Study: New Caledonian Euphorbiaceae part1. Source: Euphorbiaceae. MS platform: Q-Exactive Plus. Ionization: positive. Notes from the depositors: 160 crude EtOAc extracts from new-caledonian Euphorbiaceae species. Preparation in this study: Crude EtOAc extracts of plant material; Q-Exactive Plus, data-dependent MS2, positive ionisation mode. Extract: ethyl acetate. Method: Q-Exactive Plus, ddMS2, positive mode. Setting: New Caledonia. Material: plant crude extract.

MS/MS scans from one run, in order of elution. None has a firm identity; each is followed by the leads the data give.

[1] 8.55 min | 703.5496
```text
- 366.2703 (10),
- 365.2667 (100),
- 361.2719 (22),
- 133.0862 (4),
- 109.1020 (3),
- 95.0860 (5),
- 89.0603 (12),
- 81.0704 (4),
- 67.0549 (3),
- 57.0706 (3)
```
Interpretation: Tentative composition C39H77NO7P+. The selected precursor is its M+1 isotope peak.

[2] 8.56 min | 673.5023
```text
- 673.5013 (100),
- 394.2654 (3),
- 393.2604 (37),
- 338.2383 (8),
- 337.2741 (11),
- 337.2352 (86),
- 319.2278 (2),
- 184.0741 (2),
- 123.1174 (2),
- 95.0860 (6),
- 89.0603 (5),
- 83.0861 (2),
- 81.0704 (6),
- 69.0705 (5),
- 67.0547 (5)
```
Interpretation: Low-mass fragments fit 95.0860 C7H11+, 89.0603 C4H9O2+, 81.0704 C6H9+, 69.0705 C5H9+, 67.0547 C5H7+.

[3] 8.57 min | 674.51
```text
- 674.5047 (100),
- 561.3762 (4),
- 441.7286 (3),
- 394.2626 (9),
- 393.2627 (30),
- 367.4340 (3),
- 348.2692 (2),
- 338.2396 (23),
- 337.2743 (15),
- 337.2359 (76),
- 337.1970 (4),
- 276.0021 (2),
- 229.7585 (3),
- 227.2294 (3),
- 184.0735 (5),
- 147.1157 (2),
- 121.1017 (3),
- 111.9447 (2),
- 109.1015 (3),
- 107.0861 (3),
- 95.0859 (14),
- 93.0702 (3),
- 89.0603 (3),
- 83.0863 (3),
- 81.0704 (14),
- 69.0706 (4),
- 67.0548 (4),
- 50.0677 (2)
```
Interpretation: Low-mass fragments fit 95.0859 C7H11+, 81.0704 C6H9+, 67.0548 C5H7+.

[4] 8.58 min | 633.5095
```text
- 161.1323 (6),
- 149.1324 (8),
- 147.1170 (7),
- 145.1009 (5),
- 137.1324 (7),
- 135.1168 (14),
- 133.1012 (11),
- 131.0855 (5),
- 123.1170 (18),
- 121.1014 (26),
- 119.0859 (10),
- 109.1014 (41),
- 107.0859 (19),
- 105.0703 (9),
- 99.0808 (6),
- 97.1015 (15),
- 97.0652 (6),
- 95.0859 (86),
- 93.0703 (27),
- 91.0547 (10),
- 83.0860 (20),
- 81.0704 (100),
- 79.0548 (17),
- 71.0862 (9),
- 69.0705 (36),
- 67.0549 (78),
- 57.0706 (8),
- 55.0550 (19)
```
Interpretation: Low-mass fragments fit 109.1014 C8H13+, 107.0859 C8H11+, 95.0859 C7H11+, 93.0703 C7H9+, 83.0860 C6H11+, 81.0704 C6H9+, 69.0705 C5H9+, 67.0549 C5H7+.

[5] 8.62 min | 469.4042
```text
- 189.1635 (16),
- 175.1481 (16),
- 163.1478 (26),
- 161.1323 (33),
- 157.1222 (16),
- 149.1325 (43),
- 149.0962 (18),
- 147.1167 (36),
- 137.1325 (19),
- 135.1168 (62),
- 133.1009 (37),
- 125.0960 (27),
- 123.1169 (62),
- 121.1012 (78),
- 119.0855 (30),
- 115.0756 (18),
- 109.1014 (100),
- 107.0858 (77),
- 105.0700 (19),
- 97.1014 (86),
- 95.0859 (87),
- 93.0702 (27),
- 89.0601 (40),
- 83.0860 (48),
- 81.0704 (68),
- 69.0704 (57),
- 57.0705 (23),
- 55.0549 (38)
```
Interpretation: Low-mass fragments fit 149.1325 C11H17+, 109.1014 C8H13+, 107.0858 C8H11+, 97.1014 C7H13+, 95.0859 C7H11+, 83.0860 C6H11+, 81.0704 C6H9+, 69.0704 C5H9+.

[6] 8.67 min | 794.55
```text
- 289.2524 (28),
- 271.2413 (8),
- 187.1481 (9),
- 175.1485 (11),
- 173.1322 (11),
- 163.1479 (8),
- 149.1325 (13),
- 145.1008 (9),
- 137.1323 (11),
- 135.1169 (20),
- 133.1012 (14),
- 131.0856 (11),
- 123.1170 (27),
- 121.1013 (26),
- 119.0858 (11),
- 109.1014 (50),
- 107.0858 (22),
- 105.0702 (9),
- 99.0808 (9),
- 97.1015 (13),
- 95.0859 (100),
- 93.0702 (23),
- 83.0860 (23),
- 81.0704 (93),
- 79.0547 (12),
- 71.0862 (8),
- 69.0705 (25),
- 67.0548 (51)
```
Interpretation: Low-mass fragments fit 109.1014 C8H13+, 107.0858 C8H11+, 95.0859 C7H11+, 93.0702 C7H9+, 83.0860 C6H11+, 81.0704 C6H9+, 69.0705 C5H9+, 67.0548 C5H7+.

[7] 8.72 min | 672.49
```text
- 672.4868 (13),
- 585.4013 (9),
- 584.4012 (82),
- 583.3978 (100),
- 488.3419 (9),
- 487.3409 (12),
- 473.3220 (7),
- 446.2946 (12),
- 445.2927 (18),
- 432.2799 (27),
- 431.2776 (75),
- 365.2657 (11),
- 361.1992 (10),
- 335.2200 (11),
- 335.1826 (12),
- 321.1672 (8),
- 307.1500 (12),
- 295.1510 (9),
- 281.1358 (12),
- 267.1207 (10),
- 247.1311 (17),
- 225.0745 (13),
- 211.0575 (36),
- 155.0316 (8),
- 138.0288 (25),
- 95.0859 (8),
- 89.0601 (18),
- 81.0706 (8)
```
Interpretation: Low-mass fragments fit 95.0859 C7H11+, 89.0601 C4H9O2+, 81.0706 C6H9+.

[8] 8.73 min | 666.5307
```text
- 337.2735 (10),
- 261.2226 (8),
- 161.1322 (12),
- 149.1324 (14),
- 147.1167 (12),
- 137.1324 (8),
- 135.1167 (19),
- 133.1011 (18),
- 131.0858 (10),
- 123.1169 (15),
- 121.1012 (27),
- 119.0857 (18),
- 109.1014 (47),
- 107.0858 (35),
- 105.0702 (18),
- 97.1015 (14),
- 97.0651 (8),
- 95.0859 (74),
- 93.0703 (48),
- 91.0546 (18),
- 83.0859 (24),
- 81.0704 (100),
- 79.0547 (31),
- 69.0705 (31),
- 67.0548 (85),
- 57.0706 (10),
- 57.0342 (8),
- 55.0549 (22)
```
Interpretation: Low-mass fragments fit 109.1014 C8H13+, 107.0858 C8H11+, 95.0859 C7H11+, 93.0703 C7H9+, 81.0704 C6H9+, 79.0547 C6H7+, 69.0705 C5H9+, 67.0548 C5H7+.

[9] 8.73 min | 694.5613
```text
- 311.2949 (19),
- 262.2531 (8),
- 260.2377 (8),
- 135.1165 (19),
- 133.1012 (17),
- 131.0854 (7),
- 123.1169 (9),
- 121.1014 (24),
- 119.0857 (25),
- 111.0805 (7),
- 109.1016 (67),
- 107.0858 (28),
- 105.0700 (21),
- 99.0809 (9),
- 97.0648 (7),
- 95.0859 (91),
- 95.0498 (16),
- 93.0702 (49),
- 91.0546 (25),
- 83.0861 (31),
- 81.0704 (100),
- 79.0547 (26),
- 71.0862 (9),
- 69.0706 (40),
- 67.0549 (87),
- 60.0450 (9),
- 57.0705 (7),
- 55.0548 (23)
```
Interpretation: Low-mass fragments fit 109.1016 C8H13+, 107.0858 C8H11+, 95.0859 C7H11+, 93.0702 C7H9+, 83.0861 C6H11+, 81.0704 C6H9+, 69.0706 C5H9+, 67.0549 C5H7+.

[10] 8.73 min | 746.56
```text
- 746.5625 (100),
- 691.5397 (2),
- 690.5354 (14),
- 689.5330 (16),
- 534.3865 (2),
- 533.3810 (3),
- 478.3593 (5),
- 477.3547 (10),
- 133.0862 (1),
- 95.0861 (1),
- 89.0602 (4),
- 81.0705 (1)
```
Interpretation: Low-mass fragments fit 133.0862 C6H13O3+, 95.0861 C7H11+, 89.0602 C4H9O2+, 81.0705 C6H9+.

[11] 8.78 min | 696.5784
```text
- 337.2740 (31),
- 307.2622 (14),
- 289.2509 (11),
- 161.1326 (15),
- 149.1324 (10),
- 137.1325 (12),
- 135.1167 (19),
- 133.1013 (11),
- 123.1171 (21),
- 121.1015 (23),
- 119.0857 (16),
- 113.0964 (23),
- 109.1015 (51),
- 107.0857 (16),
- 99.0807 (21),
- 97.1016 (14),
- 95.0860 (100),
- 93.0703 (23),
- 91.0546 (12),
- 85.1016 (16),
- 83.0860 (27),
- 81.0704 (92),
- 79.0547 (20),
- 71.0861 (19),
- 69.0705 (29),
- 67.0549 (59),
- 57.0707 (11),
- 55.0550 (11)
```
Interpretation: Low-mass fragments fit 113.0964 C7H13O+, 109.1015 C8H13+, 95.0860 C7H11+, 93.0703 C7H9+, 83.0860 C6H11+, 81.0704 C6H9+, 69.0705 C5H9+, 67.0549 C5H7+.

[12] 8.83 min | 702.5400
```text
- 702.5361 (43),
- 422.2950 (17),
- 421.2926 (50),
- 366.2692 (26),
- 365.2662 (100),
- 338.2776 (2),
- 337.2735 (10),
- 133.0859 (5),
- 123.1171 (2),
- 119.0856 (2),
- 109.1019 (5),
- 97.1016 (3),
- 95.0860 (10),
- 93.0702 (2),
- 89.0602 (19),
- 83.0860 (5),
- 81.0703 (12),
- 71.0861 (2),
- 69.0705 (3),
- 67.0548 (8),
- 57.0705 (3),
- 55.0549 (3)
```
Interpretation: Low-mass fragments fit 133.0859 C6H13O3+, 95.0860 C7H11+, 89.0602 C4H9O2+, 81.0703 C6H9+, 67.0548 C5H7+.

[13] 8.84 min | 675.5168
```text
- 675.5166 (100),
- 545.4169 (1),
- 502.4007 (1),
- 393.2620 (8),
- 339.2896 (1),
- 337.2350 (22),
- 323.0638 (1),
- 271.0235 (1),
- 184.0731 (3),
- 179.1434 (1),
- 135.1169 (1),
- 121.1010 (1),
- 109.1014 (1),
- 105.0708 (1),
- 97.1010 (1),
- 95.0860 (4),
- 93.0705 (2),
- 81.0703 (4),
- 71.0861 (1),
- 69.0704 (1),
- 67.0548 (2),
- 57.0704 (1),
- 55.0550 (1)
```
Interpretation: Low-mass fragments fit 109.1014 C8H13+, 95.0860 C7H11+, 93.0705 C7H9+, 81.0703 C6H9+, 69.0704 C5H9+, 67.0548 C5H7+.

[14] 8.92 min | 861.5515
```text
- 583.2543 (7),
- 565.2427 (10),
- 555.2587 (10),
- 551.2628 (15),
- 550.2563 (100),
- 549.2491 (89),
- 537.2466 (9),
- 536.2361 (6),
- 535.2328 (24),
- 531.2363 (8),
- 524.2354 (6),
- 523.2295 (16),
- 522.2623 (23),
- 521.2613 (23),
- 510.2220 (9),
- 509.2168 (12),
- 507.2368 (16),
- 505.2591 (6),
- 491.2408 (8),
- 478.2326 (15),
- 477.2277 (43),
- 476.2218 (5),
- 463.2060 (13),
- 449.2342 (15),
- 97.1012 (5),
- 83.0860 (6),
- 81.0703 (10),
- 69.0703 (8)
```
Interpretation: Low-mass fragments fit 97.1012 C7H13+, 83.0860 C6H11+, 81.0703 C6H9+, 69.0703 C5H9+.

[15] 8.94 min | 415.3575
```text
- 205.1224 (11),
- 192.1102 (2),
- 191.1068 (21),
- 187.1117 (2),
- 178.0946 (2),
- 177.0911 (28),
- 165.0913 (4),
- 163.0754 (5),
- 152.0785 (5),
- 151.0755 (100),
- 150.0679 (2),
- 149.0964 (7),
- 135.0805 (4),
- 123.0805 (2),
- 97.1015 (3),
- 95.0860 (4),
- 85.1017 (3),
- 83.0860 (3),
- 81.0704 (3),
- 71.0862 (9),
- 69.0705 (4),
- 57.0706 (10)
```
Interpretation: Low-mass fragments fit 149.0964 C10H13O+, 71.0862 C5H11+.

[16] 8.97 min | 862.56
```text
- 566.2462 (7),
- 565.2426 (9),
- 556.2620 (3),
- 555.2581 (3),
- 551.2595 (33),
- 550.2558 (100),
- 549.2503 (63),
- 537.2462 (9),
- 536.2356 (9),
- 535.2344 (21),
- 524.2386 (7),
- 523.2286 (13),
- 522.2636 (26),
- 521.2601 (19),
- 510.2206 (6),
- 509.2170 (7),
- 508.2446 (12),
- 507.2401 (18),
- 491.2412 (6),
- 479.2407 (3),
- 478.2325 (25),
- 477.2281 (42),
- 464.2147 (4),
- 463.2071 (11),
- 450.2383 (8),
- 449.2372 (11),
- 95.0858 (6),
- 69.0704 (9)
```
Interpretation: Low-mass fragments fit 95.0858 C7H11+, 69.0704 C5H9+.

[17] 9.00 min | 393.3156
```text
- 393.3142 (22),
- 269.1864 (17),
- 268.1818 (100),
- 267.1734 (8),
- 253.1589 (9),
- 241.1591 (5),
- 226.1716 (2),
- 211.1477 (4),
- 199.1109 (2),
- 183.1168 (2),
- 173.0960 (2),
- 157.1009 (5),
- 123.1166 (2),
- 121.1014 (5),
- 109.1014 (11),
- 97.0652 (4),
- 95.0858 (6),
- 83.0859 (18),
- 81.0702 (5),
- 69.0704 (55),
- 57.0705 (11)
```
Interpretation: Low-mass fragments fit 157.1009 C12H13+, 109.1014 C8H13+, 95.0858 C7H11+, 83.0859 C6H11+, 81.0702 C6H9+, 69.0704 C5H9+, 57.0705 C4H9+.

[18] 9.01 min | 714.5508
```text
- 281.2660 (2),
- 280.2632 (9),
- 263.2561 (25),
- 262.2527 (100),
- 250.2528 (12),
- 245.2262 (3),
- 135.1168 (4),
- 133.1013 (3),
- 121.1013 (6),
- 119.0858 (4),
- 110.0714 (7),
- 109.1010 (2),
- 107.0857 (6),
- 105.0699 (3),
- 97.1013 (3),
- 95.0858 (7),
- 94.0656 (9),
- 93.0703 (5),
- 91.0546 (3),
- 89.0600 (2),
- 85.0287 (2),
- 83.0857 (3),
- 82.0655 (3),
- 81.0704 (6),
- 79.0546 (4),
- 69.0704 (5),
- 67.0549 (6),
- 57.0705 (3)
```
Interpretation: Low-mass fragments fit 110.0714 C5H8N3+, 107.0857 C8H11+, 95.0858 C7H11+, 94.0656 C6H8N+, 93.0703 C7H9+, 81.0704 C6H9+, 69.0704 C5H9+, 67.0549 C5H7+.

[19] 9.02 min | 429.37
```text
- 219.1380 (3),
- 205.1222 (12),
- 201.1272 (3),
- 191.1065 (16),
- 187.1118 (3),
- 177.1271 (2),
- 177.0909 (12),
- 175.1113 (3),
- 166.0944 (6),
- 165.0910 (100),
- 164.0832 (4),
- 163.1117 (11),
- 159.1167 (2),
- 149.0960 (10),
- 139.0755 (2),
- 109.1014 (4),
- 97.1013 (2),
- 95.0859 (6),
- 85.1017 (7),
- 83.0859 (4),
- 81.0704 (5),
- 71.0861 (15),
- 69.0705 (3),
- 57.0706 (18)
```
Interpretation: Low-mass fragments fit 163.1117 C11H15O+, 149.0960 C10H13O+, 95.0859 C7H11+, 85.1017 C6H13+, 81.0704 C6H9+, 71.0861 C5H11+.
